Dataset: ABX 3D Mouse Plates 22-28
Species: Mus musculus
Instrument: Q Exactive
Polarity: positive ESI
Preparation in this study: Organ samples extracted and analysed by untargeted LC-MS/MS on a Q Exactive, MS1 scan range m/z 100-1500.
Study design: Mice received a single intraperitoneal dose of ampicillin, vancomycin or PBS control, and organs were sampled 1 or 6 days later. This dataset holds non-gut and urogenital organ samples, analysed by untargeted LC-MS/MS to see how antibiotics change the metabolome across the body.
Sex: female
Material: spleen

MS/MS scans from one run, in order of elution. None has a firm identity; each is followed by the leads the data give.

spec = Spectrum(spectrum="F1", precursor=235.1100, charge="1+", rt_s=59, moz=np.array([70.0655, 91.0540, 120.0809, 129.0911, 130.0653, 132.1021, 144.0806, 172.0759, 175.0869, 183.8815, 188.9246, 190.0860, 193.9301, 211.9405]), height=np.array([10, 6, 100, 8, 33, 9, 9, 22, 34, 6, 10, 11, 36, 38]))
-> C12H15N2O3+; most likely C12H14N2O3 as [M+H]+. No structure assigned. Confidence 0.89.
Peak assignments: 190.0860 = C11H12NO2+ loss of CH3NO | 175.0869 = C10H11N2O+ loss of C2H4O2 | 172.0759 = C11H10NO+ loss of CH5NO2 | 144.0806 = C10H10N+ loss of C2H5NO3 | 130.0653 = C9H8N+ | 120.0809 = C8H10N+ | 91.0540 = C7H7+ | 70.0655 = C4H8N+

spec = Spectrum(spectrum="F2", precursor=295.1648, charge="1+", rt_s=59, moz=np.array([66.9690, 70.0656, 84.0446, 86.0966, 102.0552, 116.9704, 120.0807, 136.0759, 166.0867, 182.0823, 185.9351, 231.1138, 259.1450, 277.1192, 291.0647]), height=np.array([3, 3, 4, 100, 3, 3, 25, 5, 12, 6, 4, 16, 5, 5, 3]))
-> Tentatively H-Leu-Tyr-OH, CC(C)CC(N)C(=O)NC(Cc1ccc(O)cc1)C(=O)O or a related isomer (C15H22N2O4, [M+H]+). Class: Carboxylic acids and derivatives. Confidence 0.55.
Ranked candidates for C15H22N2O4 [M+H]+: H-Leu-Tyr-OH, CC(C)CC(N)C(=O)NC(Cc1ccc(O)cc1)C(=O)O: 0.55 | Ile-Tyr, CCC(C)C(N)C(=O)NC(Cc1ccc(O)cc1)C(=O)O: 0.11 | something else: 0.34
Peak assignments: 259.1450 = C15H19N2O2+ loss of 2 H2O | 231.1138 = C13H15N2O2+ loss of C2H8O2 | 182.0823 = C9H12NO3+ | 166.0867 = C9H12NO2+ | 136.0759 = C8H10NO+ | 120.0807 = C8H10N+ | 86.0966 = C5H12N+

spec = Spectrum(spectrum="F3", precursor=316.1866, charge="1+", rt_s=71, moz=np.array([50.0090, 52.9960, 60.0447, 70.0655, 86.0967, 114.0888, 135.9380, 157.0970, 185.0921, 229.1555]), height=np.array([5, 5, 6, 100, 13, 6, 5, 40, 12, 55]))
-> Tentatively Ser-Pro-Ile, CCC(C)C(NC(=O)C1CCCN1C(=O)C(N)CO)C(=O)O or a related isomer (C14H25N3O5, [M+H]+). Confidence 0.55.
Ranked candidates for C14H25N3O5 [M+H]+: Ser-Pro-Ile, CCC(C)C(NC(=O)C1CCCN1C(=O)C(N)CO)C(=O)O: 0.55 | Ser-Pro-Leu, CC(C)CC(NC(=O)C1CCCN1C(=O)C(N)CO)C(=O)O: 0.10 | something else: 0.35
Peak assignments: 229.1555 = C11H21N2O3+ loss of C3H5NO2 | 185.0921 = C8H13N2O3+ | 157.0970 = C7H13N2O2+ | 86.0967 = C5H12N+ | 70.0655 = C4H8N+ | 60.0447 = C2H6NO+

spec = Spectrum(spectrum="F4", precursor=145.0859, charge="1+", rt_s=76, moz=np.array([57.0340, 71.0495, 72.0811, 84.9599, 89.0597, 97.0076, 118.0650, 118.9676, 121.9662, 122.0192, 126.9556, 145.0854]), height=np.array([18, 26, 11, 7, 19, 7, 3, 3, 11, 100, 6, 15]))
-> Ion formula C7H13O3+; adduct and structure open. Some main peaks are unassigned, so the spectrum may be mixed.

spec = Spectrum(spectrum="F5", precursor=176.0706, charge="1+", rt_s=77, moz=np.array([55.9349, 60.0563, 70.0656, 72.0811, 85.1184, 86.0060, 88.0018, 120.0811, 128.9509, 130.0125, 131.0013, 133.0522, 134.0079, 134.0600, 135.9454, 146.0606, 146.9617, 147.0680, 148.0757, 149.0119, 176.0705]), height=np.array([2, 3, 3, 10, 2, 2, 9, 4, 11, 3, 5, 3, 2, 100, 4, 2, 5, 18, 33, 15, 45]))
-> [M+H]+ of C10H9NO2, probably 5-Hydroxyindoleacetaldehyde, O=CCc1c[nH]c2ccc(O)cc12. Confidence 0.72.
Ranked candidates for C10H9NO2 [M+H]+: 5-Hydroxyindoleacetaldehyde, O=CCc1c[nH]c2ccc(O)cc12: 0.72 | something else: 0.28
Peak assignments: 176.0705 = C10H10NO2+ precursor | 148.0757 = C9H10NO+ loss of CO | 147.0680 = C9H9NO+• | 134.0600 = C8H8NO+ loss of C2H2O

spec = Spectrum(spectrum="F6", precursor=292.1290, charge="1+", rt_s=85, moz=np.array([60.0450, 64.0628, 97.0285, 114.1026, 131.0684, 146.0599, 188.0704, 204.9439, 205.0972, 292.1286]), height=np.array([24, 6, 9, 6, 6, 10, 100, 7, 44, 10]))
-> [M+H]+ of C14H17N3O4; probably NC(CO)C(=O)NC(Cc1c[nH]c2ccccc12)C(=O)O or a near isomer. Confidence 0.72.
Ranked candidates for C14H17N3O4 [M+H]+: NC(CO)C(=O)NC(Cc1c[nH]c2ccccc12)C(=O)O: 0.72 | something else: 0.28
Peak assignments: 292.1286 = C14H18N3O4+ precursor | 205.0972 = C11H13N2O2+ loss of C3H5NO2 | 188.0704 = C11H10NO2+ | 146.0599 = C9H8NO+ | 114.1026 = C5H12N3+ | 97.0285 = C5H5O2+ | 60.0450 = C2H6NO+

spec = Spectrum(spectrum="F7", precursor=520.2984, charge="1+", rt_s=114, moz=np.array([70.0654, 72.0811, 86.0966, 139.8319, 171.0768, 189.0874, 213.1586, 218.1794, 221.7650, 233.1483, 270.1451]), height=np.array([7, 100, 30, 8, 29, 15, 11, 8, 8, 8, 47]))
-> Tentatively Seryl-Threonyl-Valyl-Leucyl-Threonine, CC(C)CC(NC(=O)C(NC(=O)C(NC(=O)C(N)CO)C(C)O)C(C)C)C(=O)NC(C(=O)O)C(C)O or a related isomer (C22H41N5O9, [M+H]+). Class: Carboxylic acids and derivatives. Confidence 0.51.
Ranked candidates for C22H41N5O9 [M+H]+: Seryl-Threonyl-Valyl-Leucyl-Threonine, CC(C)CC(NC(=O)C(NC(=O)C(NC(=O)C(N)CO)C(C)O)C(C)C)C(=O)NC(C(=O)O)C(C)O: 0.51 | something else: 0.49
Peak assignments: 270.1451 = C12H20N3O4+ | 189.0874 = C7H13N2O4+ | 171.0768 = C7H11N2O3+ | 86.0966 = C5H12N+ | 72.0811 = C4H10N+ | 70.0654 = C4H8N+

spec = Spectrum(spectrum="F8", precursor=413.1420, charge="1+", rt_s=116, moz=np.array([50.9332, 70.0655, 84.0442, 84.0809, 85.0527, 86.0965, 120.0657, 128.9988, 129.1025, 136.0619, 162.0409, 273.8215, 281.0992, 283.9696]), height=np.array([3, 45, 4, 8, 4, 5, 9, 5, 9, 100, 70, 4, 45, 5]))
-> [M+H]+ of C15H20N6O8, probably N6-Threonylcarbamoyladenosine, CC(O)C(NC(=O)Nc1ncnc2c1ncn2C1OC(CO)C(O)C1O)C(=O)O. Confidence 0.73.
Ranked candidates for C15H20N6O8 [M+H]+: N6-Threonylcarbamoyladenosine, CC(O)C(NC(=O)Nc1ncnc2c1ncn2C1OC(CO)C(O)C1O)C(=O)O: 0.73 | something else: 0.27
Peak assignments: 281.0992 = C10H13N6O4+ (*n1cnc2c(NC(=O)NC(C(=O)O)C(C)O)ncnc21) | 162.0409 = C6H4N5O+ | 136.0619 = C5H6N5+ protonated adenine | 129.1025 = C6H13N2O+ | 120.0657 = C4H10NO3+ (*NC(C(=O)O)C(C)O) | 86.0965 = C5H12N+ | 84.0809 = C5H10N+ | 84.0442 = C4H6NO+ | 70.0655 = C4H8N+

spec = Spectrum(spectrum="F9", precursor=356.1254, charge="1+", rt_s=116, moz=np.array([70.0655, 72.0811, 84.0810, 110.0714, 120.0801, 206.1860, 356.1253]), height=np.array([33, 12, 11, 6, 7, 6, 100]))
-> Small ions: 120.0801 C8H10N+, 110.0714 C5H8N3+, 84.0810 C5H10N+, 72.0811 C4H10N+, 70.0655 C4H8N+. Commonly read as 120.0801 (phenylalanine immonium), 110.0714 (histidine immonium), 84.0810 (lysine or pipecolate immonium), though other structures fit.

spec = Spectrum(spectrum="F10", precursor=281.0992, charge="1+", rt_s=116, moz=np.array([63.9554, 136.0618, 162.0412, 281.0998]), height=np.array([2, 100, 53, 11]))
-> C10H13N6O4+; most likely C10H12N6O4 as [M+H]+. No structure assigned. Confidence 0.81.
Peak assignments: 281.0998 = C10H13N6O4+ precursor | 162.0412 = C6H4N5O+ | 136.0618 = C5H6N5+

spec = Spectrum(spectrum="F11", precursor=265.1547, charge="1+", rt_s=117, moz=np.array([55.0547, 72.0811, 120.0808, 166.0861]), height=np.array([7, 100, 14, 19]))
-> [M+H]+ of C14H20N2O3; probably Valylphenylalanine, CC(C)C(N)C(=O)NC(Cc1ccccc1)C(=O)O or a near isomer. Confidence 0.77.
Ranked candidates for C14H20N2O3 [M+H]+: Valylphenylalanine, CC(C)C(N)C(=O)NC(Cc1ccccc1)C(=O)O: 0.77 | something else: 0.23
Peak assignments: 166.0861 = C9H12NO2+ loss of C5H9NO | 120.0808 = C8H10N+ | 72.0811 = C4H10N+ | 55.0547 = C4H7+

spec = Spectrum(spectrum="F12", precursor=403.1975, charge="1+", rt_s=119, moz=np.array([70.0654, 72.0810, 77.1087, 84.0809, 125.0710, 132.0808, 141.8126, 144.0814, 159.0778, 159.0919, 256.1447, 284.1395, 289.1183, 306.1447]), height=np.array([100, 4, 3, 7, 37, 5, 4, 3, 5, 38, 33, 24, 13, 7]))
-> Tentatively CC(O)C(NC(=O)C(Cc1c[nH]c2ccccc12)NC(=O)C1CCCN1)C(=O)O or a related isomer (C20H26N4O5, [M+H]+). Confidence 0.67.
Ranked candidates for C20H26N4O5 [M+H]+: CC(O)C(NC(=O)C(Cc1c[nH]c2ccccc12)NC(=O)C1CCCN1)C(=O)O: 0.67 | something else: 0.33
Peak assignments: 306.1447 = C15H20N3O4+ loss of C5H7NO | 289.1183 = C15H17N2O4+ | 284.1395 = C16H18N3O2+ | 256.1447 = C15H18N3O+ | 159.0919 = C10H11N2+ | 132.0808 = C9H10N+ | 125.0710 = C6H9N2O+ | 84.0809 = C5H10N+ | 72.0810 = C4H10N+ | 70.0654 = C4H8N+

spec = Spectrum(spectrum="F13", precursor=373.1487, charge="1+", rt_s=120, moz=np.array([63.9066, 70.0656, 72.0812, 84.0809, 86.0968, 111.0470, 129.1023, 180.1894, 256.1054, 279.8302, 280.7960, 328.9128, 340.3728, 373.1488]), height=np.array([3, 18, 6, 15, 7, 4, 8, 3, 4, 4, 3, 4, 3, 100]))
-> Small ions: 129.1023 C6H13N2O+, 86.0968 C5H12N+, 84.0809 C5H10N+, 72.0812 C4H10N+, 70.0656 C4H8N+. Commonly read as 86.0968 (leucine or isoleucine immonium), 84.0809 (lysine or pipecolate immonium), 70.0656 (proline immonium), though other structures fit.

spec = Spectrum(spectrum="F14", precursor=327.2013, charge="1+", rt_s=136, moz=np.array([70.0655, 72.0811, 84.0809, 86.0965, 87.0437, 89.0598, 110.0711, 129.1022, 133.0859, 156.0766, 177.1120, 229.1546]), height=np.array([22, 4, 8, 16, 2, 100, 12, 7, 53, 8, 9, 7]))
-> Small ions: 156.0766 C6H10N3O2+, 133.0859 C6H13O3+, 110.0711 C5H8N3+, 89.0598 C4H9O2+, 86.0965 C5H12N+, 84.0809 C5H10N+, 70.0655 C4H8N+. Commonly read as 133.0859 (polyethylene glycol unit), 89.0598 (polyethylene glycol unit), 86.0965 (leucine or isoleucine immonium), though other structures fit.

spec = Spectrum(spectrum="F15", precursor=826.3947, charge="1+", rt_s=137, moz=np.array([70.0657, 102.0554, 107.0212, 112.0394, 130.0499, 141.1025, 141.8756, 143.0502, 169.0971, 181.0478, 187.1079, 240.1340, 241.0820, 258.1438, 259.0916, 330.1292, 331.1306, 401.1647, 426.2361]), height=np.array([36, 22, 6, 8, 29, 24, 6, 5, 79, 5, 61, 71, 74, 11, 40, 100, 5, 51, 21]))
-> Ion formula probably C35H56N9O14+. Confidence 0.84.
Peak assignments: 259.0916 = C10H15N2O6+ | 241.0820 = C10H13N2O5+ | 240.1340 = C11H18N3O3+ | 187.1079 = C8H15N2O3+ | 169.0971 = C8H13N2O2+ | 143.0502 = C10H7O+ | 141.1025 = C7H13N2O+ | 130.0499 = C5H8NO3+ | 112.0394 = C5H6NO2+ | 102.0554 = C4H8NO2+ | 70.0657 = C4H8N+
